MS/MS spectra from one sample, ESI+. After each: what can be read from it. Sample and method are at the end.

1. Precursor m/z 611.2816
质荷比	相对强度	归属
237.120	3	C10H18N2NaO3+
295.104	4	C15H16N2NaO3+
334.173	7	C15H25N3NaO4+
394.173	9	C20H25N3NaO4+
415.162	5
468.224	5	C27H31N3NaO3+
491.225	14	C25H32N4NaO5+
514.230	4	C28H33N3NaO5+ (C5H7NO lost)
583.287	7	C32H40N4NaO5+ (CO lost)
611.281	100	C33H40N4NaO6+ precursor
Interpretation: Best ion formula, uncertain: C33H40N4NaO6+. Eluted at 6.2 min.
Possible structures for C33H40N4O6 [M+Na]+ (probability): 13% CC(C)C1NC(=O)C2CCCN2C(=O)C(Cc2ccccc2)NC(=O)C(Cc2ccccc2)OC(=O)C2CCCN2C1=O (in silico) | 87% none of these

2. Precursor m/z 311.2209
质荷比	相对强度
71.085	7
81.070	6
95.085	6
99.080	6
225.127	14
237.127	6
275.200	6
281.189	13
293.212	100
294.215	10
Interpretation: Ion C18H31O4+, likely [M+H]+ of C18H30O4; structure open. Eluted at 6.2 min.

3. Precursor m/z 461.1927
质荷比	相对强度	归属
71.049	21	C4H7O+
81.070	9	C6H9+
95.085	8	C7H11+
107.085	8	C8H11+
119.085	17	C9H11+
123.117	11	C9H15+
189.091	9	C12H13O2+
425.306	9
443.319	14
461.192	100	C26H30NaO6+ precursor
Interpretation: Best ion formula, uncertain: C26H30NaO6+. A better scan would help confirm this. Eluted at 6.2 min.

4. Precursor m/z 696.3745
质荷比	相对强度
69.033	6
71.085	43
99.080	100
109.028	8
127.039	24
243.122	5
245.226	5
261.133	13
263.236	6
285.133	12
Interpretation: By mass alone: 127.039 C6H7O3+, 109.028 C6H5O2+, 99.080 C6H11O+, 71.085 C5H11+, 69.033 C4H5O+. Tentative formulas, best first: C39H54NO10+ (score 0.09, explains 97%). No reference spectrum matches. Eluted at 6.2 min.

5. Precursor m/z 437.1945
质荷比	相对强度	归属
69.070	100	C5H9+
93.070	7	C7H9+
95.049	6	C6H7O+
107.049	43	C7H7O+
121.065	19	C8H9O+
121.101	5
163.111	19	C11H15O+
275.091	9	C15H15O5+
365.174	6	C23H25O4+ (C3H4O2 lost)
437.194	49	C26H29O6+ precursor
Interpretation: Best ion formula, uncertain: C26H29O6+. Eluted at 6.3 min.

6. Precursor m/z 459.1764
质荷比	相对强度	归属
69.070	2
296.065	100	C15H13NaO5+•
297.069	11
459.177	17	C26H28NaO6+ precursor
Interpretation: Ion C26H28NaO6+, likely [M+Na]+ of C26H28O6; structure open. Eluted at 6.3 min.

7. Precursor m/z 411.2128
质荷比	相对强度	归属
105.070	7	C8H9+
147.117	8	C11H15+
163.036	15	C7H8NaO3+
182.117	6
214.107	10
271.166	49	C16H24NaO2+
272.170	6
351.192	6	C21H28NaO3+ (C2H4O2 lost)
371.218	12
411.213	100	C23H32NaO5+ precursor
Interpretation: Ion C23H32NaO5+, likely [M+Na]+ of C23H32O5; structure open. Eluted at 6.3 min.
Possible structures for C23H32O5 [M+Na]+ (probability): 11% Tricycloalternarene b, CC(=O)OCC(C)=CCCC(C)C1=CCC2(C)OC3=C(CC12)C(=O)C(O)CC3 | 89% none of these

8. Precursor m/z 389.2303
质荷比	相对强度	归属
95.049	14	C6H7O+
107.085	13	C8H11+
109.101	100	C8H13+
119.085	14	C9H11+
141.054	16	C7H9O3+
145.101	14	C11H13+
147.117	20	C11H15+
189.163	17	C14H21+
311.200	22	C21H27O2+ (C2H6O3 lost)
329.210	75	C21H29O3+ (C2H4O2 lost)
Interpretation: Ion C23H33O5+, likely [M+H]+ of C23H32O5; structure open. Class: Prenol lipids. Eluted at 6.3 min.
Possible structures for C23H32O5 [M+H]+ (probability): 11% Tricycloalternarene b, CC(=O)OCC(C)=CCCC(C)C1=CCC2(C)OC3=C(CC12)C(=O)C(O)CC3 | 4% CC(=O)OC(C)(C)C=CCC(C)C1=CCC2(C)OC3=C(CC12)C(=O)C(O)CC3 (in silico) | 4% CC(=O)OCC(C)=CCCC(C)C1=CCC2(C)OC3=C(CC12)C(=O)CCC3O (in silico) | 81% none of these

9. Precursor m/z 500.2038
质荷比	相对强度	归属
296.065	100	C15H13NaO5+•
297.069	11
459.177	28	C26H28NaO6+ (C2H3N lost)
460.180	5
Interpretation: Best ion formula, uncertain: C28H31NNaO6+. Another ion of the same compound would help confirm this. Eluted at 6.4 min.

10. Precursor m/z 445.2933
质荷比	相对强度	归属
85.066	10
107.087	11
113.059	10	C6H9O2+
191.106	19	C12H15O2+
267.174	13	C19H23O+
285.184	100	C19H25O2+
286.188	13
369.241	14	C24H33O3+ (C3H8O2 lost)
427.282	41
445.288	20
Interpretation: Ion C27H41O5+, likely [M+H]+ of C27H40O5; structure open. Eluted at 6.4 min.

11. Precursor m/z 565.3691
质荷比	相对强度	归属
429.295	1
529.349	42
530.353	8
547.360	53	C30H52NaO7+ (H2O lost)
548.363	9
565.370	100	C30H54NaO8+ precursor
Interpretation: Ion C30H54NaO8+, likely [M+Na]+ of C30H54O8; structure open. Eluted at 6.4 min.

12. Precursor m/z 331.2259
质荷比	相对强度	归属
197.132	11	C15H17+
211.148	24	C16H19+
223.148	18
224.155	10	C17H20+•
239.142	15
257.153	11	C17H21O2+ (C4H10O lost)
277.194	15	C21H25+ (3 H2O lost)
295.205	26	C21H27O+ (2 H2O lost)
313.215	16	C21H29O2+ (H2O lost)
331.226	100	C21H31O3+ precursor
Interpretation: Ion C21H31O3+, likely [M+H]+ of C21H30O3; structure open. Eluted at 6.4 min.

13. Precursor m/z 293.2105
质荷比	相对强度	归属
81.070	21	C6H9+
93.070	19	C7H9+
95.085	20	C7H11+
97.065	24	C6H9O+
107.085	20	C8H11+
229.086	23
257.080	100
275.091	34
275.201	30	C18H27O2+ (H2O lost)
293.213	40	C18H29O3+ precursor
Interpretation: Composition C18H29O3+; not identified further. Eluted at 6.4 min.

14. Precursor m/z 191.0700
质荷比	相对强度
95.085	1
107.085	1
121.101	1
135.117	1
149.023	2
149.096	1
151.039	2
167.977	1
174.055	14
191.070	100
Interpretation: Likely calcium adduct ion: CaC5H15N2O3+. Eluted at 6.5 min.

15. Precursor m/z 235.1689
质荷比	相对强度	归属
57.070	13	C4H9+ from *C(C)(C)C
123.044	1
179.106	20	C11H15O2+ from *c1cc(C=O)cc(C(C)(C)C)c1O
180.110	1
189.091	1
217.085	1
235.169	100	C15H23O2+ precursor
Interpretation: Likely 3,5-Ditert-butyl-4-hydroxybenzaldehyde, CC(C)(C)c1cc(C=O)cc(C(C)(C)C)c1O (C15H22O2, [M+H]+). Eluted at 6.5 min.
Possible structures for C15H22O2 [M+H]+ (probability): 88% 3,5-Ditert-butyl-4-hydroxybenzaldehyde, CC(C)(C)c1cc(C=O)cc(C(C)(C)C)c1O | 6% 3,5-Di-tert-butylsalicylaldehyde, CC(C)(C)c1cc(C=O)c(O)c(C(C)(C)C)c1 | 6% none of these

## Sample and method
Organism or sample type: Alternaria
Mass spectrometer: Q Exactive
Run details: time: 3 weeks; method: C18 reverse phase, positive ESI, Q Exactive; material: fungal culture extract; extract: ethyl acetate
Study: Chemical and Genetic Fungal Diversity
Keywords: LCMS, ALTERNARIA
Accession: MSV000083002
